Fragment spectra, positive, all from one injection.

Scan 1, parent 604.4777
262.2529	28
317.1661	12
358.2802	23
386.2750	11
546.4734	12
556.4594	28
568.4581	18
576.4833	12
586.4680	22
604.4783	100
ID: Neutral losses: H2O to 586.4680, CO to 576.4833, 2 H2O to 568.4581. No confident formula. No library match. Elutes at 56.2 min.

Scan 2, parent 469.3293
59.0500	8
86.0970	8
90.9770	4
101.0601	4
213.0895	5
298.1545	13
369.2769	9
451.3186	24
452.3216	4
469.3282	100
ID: Small ions: 101.0601 C5H9O2+, 86.0970 C5H12N+, 59.0500 C3H7O+. No confident formula. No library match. Elutes at 56.4 min.

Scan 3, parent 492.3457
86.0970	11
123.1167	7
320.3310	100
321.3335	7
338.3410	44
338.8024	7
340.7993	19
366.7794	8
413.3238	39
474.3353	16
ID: Ion formula C25H51NO6P+; adduct and structure open. Elutes at 56.2 min.

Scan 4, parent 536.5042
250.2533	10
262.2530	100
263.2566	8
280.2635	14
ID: A weak lead: Cer 34:2;O2, C34H65NO3, [M+H]+. Confidence 0.54. Elutes at 56.5 min.
Peak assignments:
- 250.2533 C17H32N+
- 262.2530 C18H32N+
- 280.2635 C18H34NO+

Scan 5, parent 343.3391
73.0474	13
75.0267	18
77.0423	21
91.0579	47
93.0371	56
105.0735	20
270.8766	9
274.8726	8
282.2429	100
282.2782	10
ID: No confident formula. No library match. Elutes at 56.5 min.

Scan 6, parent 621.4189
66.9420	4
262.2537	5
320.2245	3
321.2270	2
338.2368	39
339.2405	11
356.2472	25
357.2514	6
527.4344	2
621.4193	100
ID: Best ion formula, uncertain: C30H62NaO11+. This ion alone may not settle the call. Elutes at 56.4 min.

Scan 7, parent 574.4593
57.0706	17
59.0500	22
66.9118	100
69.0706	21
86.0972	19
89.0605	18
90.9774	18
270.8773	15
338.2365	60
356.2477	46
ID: Ion formula C34H65KNO3+; adduct and structure open. This ion alone may not settle the call. Elutes at 56.3 min.

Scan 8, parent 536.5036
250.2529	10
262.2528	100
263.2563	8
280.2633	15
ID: A weak lead: Cer 34:2;O2, C34H65NO3, [M+H]+. Confidence 0.54. Elutes at 56.2 min.
Peak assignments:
- 250.2529 C17H32N+
- 262.2528 C18H32N+

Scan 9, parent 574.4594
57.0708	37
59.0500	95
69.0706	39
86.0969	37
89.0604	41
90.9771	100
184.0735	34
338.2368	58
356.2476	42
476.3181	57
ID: Small ions: 89.0604 C4H9O2+, 86.0969 C5H12N+, 69.0706 C5H9+. No confident formula. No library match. Elutes at 56.4 min.

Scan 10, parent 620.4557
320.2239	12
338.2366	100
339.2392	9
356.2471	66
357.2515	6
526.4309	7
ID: Best ion formula, uncertain: C33H65NO7P+. What was isolated is the M+2 isotope of that ion. Elutes at 56.4 min.

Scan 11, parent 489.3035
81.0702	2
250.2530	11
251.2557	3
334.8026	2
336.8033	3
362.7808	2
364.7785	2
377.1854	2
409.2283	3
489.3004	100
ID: Small ions: 81.0702 C6H9+. No confident formula. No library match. Elutes at 56.4 min.

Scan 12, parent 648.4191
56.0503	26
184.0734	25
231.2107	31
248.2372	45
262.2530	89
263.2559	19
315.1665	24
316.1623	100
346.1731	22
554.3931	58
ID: No confident formula. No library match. Elutes at 56.5 min.

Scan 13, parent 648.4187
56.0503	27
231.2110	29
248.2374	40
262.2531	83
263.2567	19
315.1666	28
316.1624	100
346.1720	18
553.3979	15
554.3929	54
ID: No confident formula. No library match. Elutes at 56.3 min.

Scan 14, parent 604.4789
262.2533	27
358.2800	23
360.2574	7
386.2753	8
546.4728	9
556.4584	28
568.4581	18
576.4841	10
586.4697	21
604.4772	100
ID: Neutral losses: H2O to 586.4697, 2 H2O to 568.4581. No confident formula. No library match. Elutes at 56.4 min.

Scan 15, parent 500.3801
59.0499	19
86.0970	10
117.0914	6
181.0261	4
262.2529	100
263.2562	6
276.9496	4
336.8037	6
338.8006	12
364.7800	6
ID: Best ion formula, uncertain: C24H54NO9+. Confidence 0.79. Elutes at 56.3 min.
Peak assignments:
- 59.0499 C3H7O+
- 117.0914 C6H13O2+
- 262.2529 C18H32N+

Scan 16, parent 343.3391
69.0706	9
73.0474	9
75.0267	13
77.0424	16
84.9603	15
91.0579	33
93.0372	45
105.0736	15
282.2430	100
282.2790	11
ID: Small ions: 69.0706 C5H9+. No confident formula. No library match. Elutes at 56.4 min.

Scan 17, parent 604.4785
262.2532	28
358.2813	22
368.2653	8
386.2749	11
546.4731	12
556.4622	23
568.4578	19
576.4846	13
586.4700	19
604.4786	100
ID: Neutral losses: H2O to 586.4700, CO to 576.4846, 2 H2O to 568.4578. No confident formula. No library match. Elutes at 56.3 min.

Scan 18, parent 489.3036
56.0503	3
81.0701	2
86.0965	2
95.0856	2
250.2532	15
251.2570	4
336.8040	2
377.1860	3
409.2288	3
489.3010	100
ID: Small ions: 95.0856 C7H11+, 86.0965 C5H12N+, 81.0701 C6H9+, 56.0503 C3H6N+. No confident formula. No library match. Elutes at 56.3 min.

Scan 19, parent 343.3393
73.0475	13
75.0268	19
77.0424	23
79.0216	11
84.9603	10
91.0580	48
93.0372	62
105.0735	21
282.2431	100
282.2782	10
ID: No confident formula. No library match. Elutes at 56.5 min.

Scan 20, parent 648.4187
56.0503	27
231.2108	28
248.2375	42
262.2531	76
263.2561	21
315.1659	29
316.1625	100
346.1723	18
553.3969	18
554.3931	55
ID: No confident formula. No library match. Elutes at 56.4 min.

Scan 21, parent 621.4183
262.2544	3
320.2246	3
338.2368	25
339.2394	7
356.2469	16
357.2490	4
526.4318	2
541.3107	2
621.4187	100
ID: Best ion formula, uncertain: C30H62NaO11+. This ion alone may not settle the call. Elutes at 56.5 min.

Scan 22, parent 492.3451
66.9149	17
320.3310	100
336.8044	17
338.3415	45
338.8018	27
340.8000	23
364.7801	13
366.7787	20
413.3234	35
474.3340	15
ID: No confident formula. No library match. Elutes at 56.4 min.

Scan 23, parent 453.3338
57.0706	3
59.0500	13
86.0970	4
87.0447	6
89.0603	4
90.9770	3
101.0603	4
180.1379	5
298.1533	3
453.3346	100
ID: Small ions: 101.0603 C5H9O2+, 89.0603 C4H9O2+, 87.0447 C4H7O2+, 86.0970 C5H12N+, 59.0500 C3H7O+, 57.0706 C4H9+. No confident formula. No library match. Elutes at 56.4 min.

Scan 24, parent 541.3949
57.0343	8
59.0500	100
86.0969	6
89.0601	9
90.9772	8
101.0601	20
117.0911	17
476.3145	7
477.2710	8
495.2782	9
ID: Likely PPG (9), CC(O)COC(C)COC(C)COC(C)COC(C)COC(C)COC(C)COC(C)COC(C)CO (C27H56O10, [M+H]+). Confidence 0.70. Elutes at 56.5 min.
Peak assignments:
- 57.0343 C3H5O+
- 59.0500 C3H7O+
- 89.0601 C4H9O2+ from *COC(C)CO
- 101.0601 C5H9O2+
- 117.0911 C6H13O2+
Structure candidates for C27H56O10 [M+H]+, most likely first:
- PPG (9), CC(O)COC(C)COC(C)COC(C)COC(C)COC(C)COC(C)COC(C)COC(C)CO (70%)
- none of these (30%)

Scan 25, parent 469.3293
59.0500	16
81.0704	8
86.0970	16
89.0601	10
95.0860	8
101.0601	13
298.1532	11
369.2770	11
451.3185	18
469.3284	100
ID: Small ions: 101.0601 C5H9O2+, 95.0860 C7H11+, 89.0601 C4H9O2+, 86.0970 C5H12N+, 81.0704 C6H9+. No confident formula. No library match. Elutes at 56.3 min.

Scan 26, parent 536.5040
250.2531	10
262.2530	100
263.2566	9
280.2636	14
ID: A weak lead: Cer 34:2;O2, C34H65NO3, [M+H]+. Confidence 0.54. Elutes at 56.3 min.
Peak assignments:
- 250.2531 C17H32N+
- 262.2530 C18H32N+
- 280.2636 C18H34NO+

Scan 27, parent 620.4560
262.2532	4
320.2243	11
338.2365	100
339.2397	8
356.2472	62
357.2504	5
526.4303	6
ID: Best ion formula, uncertain: C33H65NO7P+. What was isolated is the M+2 isotope of that ion. Elutes at 56.3 min.

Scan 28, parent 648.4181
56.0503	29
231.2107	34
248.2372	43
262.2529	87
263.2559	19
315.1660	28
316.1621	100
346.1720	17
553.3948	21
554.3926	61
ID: Small ions: 56.0503 C3H6N+. No confident formula. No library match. Elutes at 56.2 min.

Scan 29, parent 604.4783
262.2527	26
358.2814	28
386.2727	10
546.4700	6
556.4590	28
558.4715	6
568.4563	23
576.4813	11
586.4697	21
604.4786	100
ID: Neutral losses: H2O to 586.4697. No confident formula. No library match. Elutes at 56.5 min.

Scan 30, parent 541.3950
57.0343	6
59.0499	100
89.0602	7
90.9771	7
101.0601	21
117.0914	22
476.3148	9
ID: Likely PPG (9), CC(O)COC(C)COC(C)COC(C)COC(C)COC(C)COC(C)COC(C)COC(C)CO (C27H56O10, [M+H]+). Confidence 0.71. Elutes at 56.3 min.
Peak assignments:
- 57.0343 C3H5O+
- 59.0499 C3H7O+
- 89.0602 C4H9O2+ from *COC(C)CO
- 101.0601 C5H9O2+
- 117.0914 C6H13O2+
Structure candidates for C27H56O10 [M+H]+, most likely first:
- PPG (9), CC(O)COC(C)COC(C)COC(C)COC(C)COC(C)COC(C)COC(C)COC(C)CO (71%)
- none of these (29%)

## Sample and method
Organism: Bathymodiolus puteoserpentis
Instrument: Q Exactive
Preparation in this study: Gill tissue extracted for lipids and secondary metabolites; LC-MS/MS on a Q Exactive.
Material: gill tissue
Data set: Bathymodiolus comp
Tags: metabolomics
